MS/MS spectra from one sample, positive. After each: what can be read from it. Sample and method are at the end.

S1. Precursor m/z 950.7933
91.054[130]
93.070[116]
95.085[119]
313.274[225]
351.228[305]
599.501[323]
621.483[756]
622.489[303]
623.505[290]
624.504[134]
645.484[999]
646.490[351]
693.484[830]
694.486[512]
Low-mass fragments fit 95.085 C7H11+, 93.070 C7H9+, 91.054 C7H7+. Elutes at 4155 s.

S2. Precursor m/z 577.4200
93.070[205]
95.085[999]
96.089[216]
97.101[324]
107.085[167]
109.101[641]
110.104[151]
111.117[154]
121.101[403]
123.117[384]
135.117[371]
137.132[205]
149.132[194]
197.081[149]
Best ion formula, uncertain: C38H57O4+. A better scan would help confirm this. (p = 0.87). Elutes at 4163 s.
Fragment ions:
  93.070 C7H9+
  95.085 C7H11+
  97.101 C7H13+
  107.085 C8H11+
  109.101 C8H13+
  111.117 C8H15+
  121.101 C9H13+
  123.117 C9H15+
  135.117 C10H15+
  137.132 C10H17+
  149.132 C11H17+
  197.081 C10H13O4+

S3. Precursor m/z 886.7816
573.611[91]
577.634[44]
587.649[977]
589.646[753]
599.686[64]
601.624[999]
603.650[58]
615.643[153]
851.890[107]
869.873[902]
Best ion formula, uncertain: C56H104NO6+. Elutes at 4212 s.

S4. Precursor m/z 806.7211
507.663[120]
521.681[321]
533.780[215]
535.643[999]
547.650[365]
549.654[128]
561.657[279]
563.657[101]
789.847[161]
The ion is C50H96NO6+. A better scan would help confirm this. Elutes at 4146 s.

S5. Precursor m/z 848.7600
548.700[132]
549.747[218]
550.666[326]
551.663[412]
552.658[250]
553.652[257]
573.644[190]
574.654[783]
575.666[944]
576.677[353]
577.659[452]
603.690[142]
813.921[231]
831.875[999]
Best ion formula, uncertain: C53H100NO6+. What was isolated is the M+2 isotope of that ion. Elutes at 4199 s.

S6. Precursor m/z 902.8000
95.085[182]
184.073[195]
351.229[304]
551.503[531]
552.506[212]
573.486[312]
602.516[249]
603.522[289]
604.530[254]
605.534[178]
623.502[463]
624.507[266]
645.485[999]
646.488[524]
Low-mass fragments fit 95.085 C7H11+. Elutes at 4204 s.

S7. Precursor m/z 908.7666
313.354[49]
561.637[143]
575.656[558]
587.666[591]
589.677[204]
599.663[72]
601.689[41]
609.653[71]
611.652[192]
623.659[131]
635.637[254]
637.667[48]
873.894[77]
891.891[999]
Best ion formula, uncertain: C58H102NO6+. Elutes at 4166 s.

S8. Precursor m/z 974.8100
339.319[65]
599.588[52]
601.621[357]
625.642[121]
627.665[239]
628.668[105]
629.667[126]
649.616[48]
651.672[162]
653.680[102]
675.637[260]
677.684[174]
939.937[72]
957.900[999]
The ion is C63H108NO6+. A better scan would help confirm this. Elutes at 4201 s.

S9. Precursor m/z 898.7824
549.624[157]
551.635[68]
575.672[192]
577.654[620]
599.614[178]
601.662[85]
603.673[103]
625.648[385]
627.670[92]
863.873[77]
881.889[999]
Best ion formula, uncertain: C57H104NO6+. Elutes at 4217 s.

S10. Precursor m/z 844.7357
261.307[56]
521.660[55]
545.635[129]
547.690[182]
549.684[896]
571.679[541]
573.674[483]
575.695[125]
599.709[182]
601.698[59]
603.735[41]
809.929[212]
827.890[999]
The ion is C53H98NO6+. A better scan would help confirm this. Elutes at 4153 s.

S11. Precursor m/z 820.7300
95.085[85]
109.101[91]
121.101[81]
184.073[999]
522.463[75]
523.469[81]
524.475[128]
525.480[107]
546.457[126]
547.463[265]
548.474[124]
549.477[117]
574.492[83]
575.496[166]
Low-mass fragments fit 121.101 C9H13+, 109.101 C8H13+, 95.085 C7H11+. Elutes at 4144 s.

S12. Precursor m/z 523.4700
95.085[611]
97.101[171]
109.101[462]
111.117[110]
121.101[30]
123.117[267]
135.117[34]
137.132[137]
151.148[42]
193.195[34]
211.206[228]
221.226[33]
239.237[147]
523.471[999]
Best ion formula, uncertain: C33H63O4+. Elutes at 4184 s.
Fragment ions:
  95.085 C7H11+
  97.101 C7H13+
  109.101 C8H13+
  111.117 C8H15+
  121.101 C9H13+
  123.117 C9H15+
  135.117 C10H15+
  137.132 C10H17+
  151.148 C11H19+
  193.195 C14H25+
  211.206 C14H27O+
  221.226 C16H29+
  239.237 C16H31O+
  523.471 C33H63O4+ precursor

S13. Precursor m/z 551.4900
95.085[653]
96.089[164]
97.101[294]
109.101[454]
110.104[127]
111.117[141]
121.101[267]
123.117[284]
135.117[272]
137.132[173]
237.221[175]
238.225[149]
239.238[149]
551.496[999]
Low-mass fragments fit 137.132 C10H17+, 135.117 C10H15+, 123.117 C9H15+, 121.101 C9H13+, 111.117 C8H15+, 109.101 C8H13+, 97.101 C7H13+, 95.085 C7H11+. Ranked ion formulas (unconfirmed): C37H63N2O+, score 0.10. Elutes at 4173 s.

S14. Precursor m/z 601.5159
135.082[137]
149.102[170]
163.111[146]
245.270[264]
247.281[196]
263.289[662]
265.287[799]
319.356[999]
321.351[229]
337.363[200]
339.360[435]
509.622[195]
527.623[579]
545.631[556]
Best ion formula, uncertain: C39H69O4+. A better scan would help confirm this. Much of the strong signal is not assigned to this ion. Elutes at 4185 s.

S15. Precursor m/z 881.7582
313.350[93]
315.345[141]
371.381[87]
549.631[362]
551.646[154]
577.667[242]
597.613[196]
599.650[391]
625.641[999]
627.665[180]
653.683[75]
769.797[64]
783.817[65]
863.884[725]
Best ion formula, uncertain: C57H101O6+. A better scan would help confirm this. Much of the strong signal is not assigned to this ion. Elutes at 4215 s.

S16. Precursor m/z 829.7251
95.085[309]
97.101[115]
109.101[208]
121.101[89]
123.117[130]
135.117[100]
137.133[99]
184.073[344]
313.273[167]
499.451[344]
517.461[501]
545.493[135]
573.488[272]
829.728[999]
Low-mass fragments fit 137.133 C10H17+, 135.117 C10H15+, 123.117 C9H15+, 121.101 C9H13+, 109.101 C8H13+, 97.101 C7H13+, 95.085 C7H11+. Elutes at 4185 s.

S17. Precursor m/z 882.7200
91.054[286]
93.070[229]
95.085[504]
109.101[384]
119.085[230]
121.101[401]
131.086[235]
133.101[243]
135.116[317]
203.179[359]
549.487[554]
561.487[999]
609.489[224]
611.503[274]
Low-mass fragments fit 135.116 C10H15+, 133.101 C10H13+, 131.086 C10H11+, 121.101 C9H13+, 119.085 C9H11+, 109.101 C8H13+, 95.085 C7H11+, 93.070 C7H9+, 91.054 C7H7+. Often a marker: 91.054 (benzyl or tropylium); isomers are possible. Elutes at 4153 s.

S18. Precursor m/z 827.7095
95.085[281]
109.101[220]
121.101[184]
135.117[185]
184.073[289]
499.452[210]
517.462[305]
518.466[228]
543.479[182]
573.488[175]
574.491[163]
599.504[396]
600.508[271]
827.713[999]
Low-mass fragments fit 135.117 C10H15+, 121.101 C9H13+, 109.101 C8H13+, 95.085 C7H11+. Elutes at 4138 s.

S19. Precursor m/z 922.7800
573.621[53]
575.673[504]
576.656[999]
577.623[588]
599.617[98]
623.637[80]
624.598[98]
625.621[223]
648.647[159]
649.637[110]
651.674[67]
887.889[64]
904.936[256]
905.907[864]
Best ion formula, uncertain: C59H102NO6+. What was isolated is the M+2 isotope of that ion. Elutes at 4169 s.

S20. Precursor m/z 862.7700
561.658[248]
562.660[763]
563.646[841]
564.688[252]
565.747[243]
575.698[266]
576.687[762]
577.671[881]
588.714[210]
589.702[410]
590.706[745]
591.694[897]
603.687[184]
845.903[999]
Best ion formula, uncertain: C54H102NO6+. What was isolated is the M+2 isotope of that ion. Elutes at 4206 s.

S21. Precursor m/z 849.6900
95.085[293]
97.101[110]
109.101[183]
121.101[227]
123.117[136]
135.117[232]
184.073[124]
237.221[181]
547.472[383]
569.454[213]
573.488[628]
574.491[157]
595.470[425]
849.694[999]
Best ion formula, uncertain: C53H94NaO6+. Elutes at 4136 s.
Fragment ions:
  95.085 C7H11+
  97.101 C7H13+
  109.101 C8H13+
  121.101 C9H13+
  123.117 C9H15+
  135.117 C10H15+
  184.073 C9H12O4+•
  237.221 C16H29O+
  849.694 C53H94NaO6+ precursor

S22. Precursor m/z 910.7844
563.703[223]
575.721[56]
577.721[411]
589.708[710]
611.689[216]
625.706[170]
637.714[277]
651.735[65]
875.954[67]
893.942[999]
Best ion formula, uncertain: C58H104NO6+. Elutes at 4203 s.

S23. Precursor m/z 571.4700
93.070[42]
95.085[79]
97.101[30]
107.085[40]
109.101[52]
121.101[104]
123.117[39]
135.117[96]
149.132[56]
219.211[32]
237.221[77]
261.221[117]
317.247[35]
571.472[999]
Ion C37H63O4+, likely [M+H-H2O]+ of C37H64O5; structure open. Likely class: Glycerolipids. (p = 0.83). Elutes at 4147 s.
Fragment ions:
  93.070 C7H9+
  95.085 C7H11+
  97.101 C7H13+
  107.085 C8H11+
  109.101 C8H13+
  121.101 C9H13+
  123.117 C9H15+
  135.117 C10H15+
  149.132 C11H17+
  219.211 C16H27+
  237.221 C16H29O+
  261.221 C18H29O+
  317.247 C21H33O2+
  571.472 C37H63O4+ precursor

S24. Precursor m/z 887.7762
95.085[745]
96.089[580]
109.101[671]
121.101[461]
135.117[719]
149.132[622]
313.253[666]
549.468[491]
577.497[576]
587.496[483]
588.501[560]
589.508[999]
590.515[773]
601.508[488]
Best ion formula, uncertain: C55H103N2O6+. Another ion of the same compound would help confirm this. (p = 0.63). Elutes at 4179 s.
Fragment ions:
  95.085 C7H11+
  109.101 C8H13+
  121.101 C9H13+
  135.117 C10H15+
  149.132 C11H17+
  313.253 C22H33O+
  587.496 C33H67N2O6+
  588.501 C37H66NO4+
  589.508 C37H67NO4+•
  590.515 C37H68NO4+
  601.508 C38H67NO4+•

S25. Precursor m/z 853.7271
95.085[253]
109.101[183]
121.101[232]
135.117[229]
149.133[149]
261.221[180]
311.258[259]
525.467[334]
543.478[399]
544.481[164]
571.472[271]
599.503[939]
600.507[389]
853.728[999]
Ion C55H97O6+, likely [M+H]+ of C55H96O6; structure open. (p = 0.82). Elutes at 4149 s.
Fragment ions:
  95.085 C7H11+
  109.101 C8H13+
  121.101 C9H13+
  135.117 C10H15+
  149.133 C11H17+
  261.221 C18H29O+
  311.258 C19H35O3+
  525.467 C36H61O2+
  543.478 C36H63O3+
  571.472 C37H63O4+
  599.503 C39H67O4+
  853.728 C55H97O6+ precursor

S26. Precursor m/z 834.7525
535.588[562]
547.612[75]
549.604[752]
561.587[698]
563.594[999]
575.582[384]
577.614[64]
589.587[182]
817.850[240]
The ion is C52H100NO6+. A better scan would help confirm this. Elutes at 4199 s.

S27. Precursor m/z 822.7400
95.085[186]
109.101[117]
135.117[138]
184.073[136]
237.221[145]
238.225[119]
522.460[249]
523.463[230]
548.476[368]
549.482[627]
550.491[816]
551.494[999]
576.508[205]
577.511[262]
Best ion formula, uncertain: C51H98NO6+. What was isolated is the M+2 isotope of that ion. Elutes at 4169 s.

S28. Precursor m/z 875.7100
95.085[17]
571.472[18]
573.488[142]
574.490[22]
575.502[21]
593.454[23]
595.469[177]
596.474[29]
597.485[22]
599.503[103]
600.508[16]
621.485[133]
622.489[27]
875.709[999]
Best ion formula, uncertain: C55H96NaO6+. Elutes at 4148 s.
Fragment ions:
  95.085 C7H11+
  875.709 C55H96NaO6+ precursor

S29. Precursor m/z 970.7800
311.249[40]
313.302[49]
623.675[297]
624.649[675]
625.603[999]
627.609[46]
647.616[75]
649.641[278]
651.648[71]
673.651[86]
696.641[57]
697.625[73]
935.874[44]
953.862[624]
The ion is C63H104NO6+. A better scan would help confirm this. Elutes at 4136 s.

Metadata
Sample origin: Papio anubis
Mass spectrometer: LTQ Orbitrap Velos (Thermo Scientific)
Material: fetal cardiac tissue
Title: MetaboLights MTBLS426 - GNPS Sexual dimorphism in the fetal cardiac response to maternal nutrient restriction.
Tags: Papio anubis
